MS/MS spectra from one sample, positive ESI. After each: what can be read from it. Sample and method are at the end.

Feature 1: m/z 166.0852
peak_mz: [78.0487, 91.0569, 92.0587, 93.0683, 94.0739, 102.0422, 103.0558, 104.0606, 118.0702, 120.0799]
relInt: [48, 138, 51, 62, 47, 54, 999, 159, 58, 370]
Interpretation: Tentative composition C9H12NO2+. This scan alone may not settle the call. Some main peaks are unassigned, so the spectrum may be mixed. Retention time: 1.0 min.

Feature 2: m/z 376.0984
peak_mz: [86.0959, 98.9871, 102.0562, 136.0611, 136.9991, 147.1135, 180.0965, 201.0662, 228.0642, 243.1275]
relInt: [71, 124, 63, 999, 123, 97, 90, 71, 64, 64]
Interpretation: C12H19N5O7P+; most likely C12H18N5O7P as [M+H]+. No structure assigned. This scan alone may not settle the call. Retention time: 1.7 min.
Ranked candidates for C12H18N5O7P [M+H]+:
  CCOP(=O)(O)OCC1OC(n2cnc3c(N)ncnc32)C(O)C1O 19%
  something else 81%

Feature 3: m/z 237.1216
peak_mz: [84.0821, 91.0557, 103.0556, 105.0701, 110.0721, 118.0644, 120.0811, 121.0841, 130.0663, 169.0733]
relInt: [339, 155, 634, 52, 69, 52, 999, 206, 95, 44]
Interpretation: Fragment formulas: 120.0811 C8H10N+, 105.0701 C8H9+. C12H17N2O3+; most likely C12H16N2O3 as [M+H]+. No structure assigned. Retention time: 2.2 min.

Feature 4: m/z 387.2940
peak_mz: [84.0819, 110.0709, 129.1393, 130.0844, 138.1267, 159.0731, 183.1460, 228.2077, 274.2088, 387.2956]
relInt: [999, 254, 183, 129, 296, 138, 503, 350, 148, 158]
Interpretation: Tentative composition C19H39N4O4+. This scan alone may not settle the call. Retention time: 2.3 min.

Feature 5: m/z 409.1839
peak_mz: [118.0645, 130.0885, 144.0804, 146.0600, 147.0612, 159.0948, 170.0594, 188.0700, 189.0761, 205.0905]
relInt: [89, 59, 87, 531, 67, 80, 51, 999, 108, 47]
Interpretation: C22H25N4O4+; most likely C22H24N4O4 as [M+H]+. No structure assigned. This scan alone may not settle the call. Retention time: 2.3 min.

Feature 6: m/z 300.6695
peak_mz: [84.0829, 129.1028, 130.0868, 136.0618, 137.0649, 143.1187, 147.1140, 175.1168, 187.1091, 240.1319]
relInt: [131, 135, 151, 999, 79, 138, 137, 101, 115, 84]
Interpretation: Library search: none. No confident formula. Retention time: 2.3 min.

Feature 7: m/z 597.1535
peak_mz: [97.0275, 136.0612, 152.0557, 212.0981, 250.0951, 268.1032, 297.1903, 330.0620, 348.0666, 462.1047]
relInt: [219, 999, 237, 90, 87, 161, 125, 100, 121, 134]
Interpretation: [M+H]+ of C20H25N10O10P; a weak lead is Nc1ncnc2c1ncn2C1OC(COP(=O)(O)OC2C(CO)OC(n3cnc4c(N)ncnc43)C2O)C(O)C1O or something close to it. Class: Purine nucleotides. Retention time: 2.3 min.
Ranked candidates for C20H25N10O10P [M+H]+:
  Nc1ncnc2c1ncn2C1OC(COP(=O)(O)OC2C(CO)OC(n3cnc4c(N)ncnc43)C2O)C(O)C1O 34%
  Nc1ncnc2c1ncn2C1OC(COP(=O)(O)OC2C(O)C(CO)OC2n2cnc3c(N)ncnc32)C(O)C1O 14%
  Nc1ncnc2c1ncn2C1OC(CO)C(OP(=O)(O)OC2C(CO)OC(n3cnc4c(N)ncnc43)C2O)C1O 5%
  Nc1ncnc2c1ncn2C1OC(COP(=O)(O)OCC2OC(n3cnc4c(N)ncnc43)C(O)C2O)C(O)C1O 3%
  something else 44%

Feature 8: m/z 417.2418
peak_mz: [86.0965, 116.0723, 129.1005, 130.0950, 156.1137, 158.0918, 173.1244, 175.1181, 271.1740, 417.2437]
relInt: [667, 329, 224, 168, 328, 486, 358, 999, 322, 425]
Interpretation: C17H33N6O6+; most likely C17H32N6O6 as [M+H]+. No structure assigned. Retention time: 2.4 min.

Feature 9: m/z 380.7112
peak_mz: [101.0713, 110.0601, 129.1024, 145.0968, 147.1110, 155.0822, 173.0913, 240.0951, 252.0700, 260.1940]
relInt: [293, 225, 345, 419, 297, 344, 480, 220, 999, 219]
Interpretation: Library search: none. No confident formula. Low-mass fragments fit 173.0913 C7H13N2O3+, 145.0968 C6H13N2O2+, 129.1024 C6H13N2O+, 110.0601 C6H8NO+, 101.0713 C4H9N2O+. Retention time: 2.4 min.

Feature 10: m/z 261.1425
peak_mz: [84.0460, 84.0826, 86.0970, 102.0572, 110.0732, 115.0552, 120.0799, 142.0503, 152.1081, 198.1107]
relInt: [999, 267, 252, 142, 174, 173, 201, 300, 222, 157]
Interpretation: C11H21N2O5+; most likely C11H20N2O5 as [M+H]+. No structure assigned. Retention time: 2.4 min.

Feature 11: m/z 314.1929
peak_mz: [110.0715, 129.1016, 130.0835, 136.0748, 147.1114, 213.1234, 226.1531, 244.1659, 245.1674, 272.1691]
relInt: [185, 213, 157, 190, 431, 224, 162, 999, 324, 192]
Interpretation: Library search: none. No confident formula. Retention time: 2.4 min.

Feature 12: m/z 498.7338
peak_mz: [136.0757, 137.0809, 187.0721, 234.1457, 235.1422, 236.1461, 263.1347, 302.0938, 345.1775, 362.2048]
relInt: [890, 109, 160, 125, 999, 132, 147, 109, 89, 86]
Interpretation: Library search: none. No confident formula. Retention time: 2.5 min.

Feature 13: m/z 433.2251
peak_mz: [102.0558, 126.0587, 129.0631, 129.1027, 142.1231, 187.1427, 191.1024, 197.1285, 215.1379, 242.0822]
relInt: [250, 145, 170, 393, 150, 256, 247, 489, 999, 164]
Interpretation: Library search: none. No confident formula. Low-mass fragments fit 142.1231 C8H16NO+, 129.1027 C6H13N2O+, 102.0558 C4H8NO2+. Retention time: 2.5 min.

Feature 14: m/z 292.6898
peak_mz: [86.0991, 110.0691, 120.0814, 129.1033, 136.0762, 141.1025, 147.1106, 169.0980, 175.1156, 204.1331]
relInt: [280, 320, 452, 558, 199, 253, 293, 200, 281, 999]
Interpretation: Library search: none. No confident formula. Retention time: 2.5 min.

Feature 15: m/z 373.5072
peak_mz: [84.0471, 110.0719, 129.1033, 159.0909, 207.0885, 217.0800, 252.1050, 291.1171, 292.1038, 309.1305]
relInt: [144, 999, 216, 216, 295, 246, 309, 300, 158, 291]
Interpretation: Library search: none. No confident formula. Low-mass fragments fit 159.0909 C10H11N2+. Retention time: 2.5 min.

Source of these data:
Source: Mus musculus
MS platform: maXis 4G
Study design: Mice were gavaged with vehicle or bile acids (glycocholic, taurocholic, a mix of novel phenylalanocholic, leucocholic and tyrosocholic acids, and PLT). Feces, blood and gut and liver tissues were sampled to follow bile acid metabolism and distribution.
Extract: methanol-water (7:3)
Material: colon
Treatment: vehicle
Study: Bile acids gavage experiment
Tags: bile acids, mice
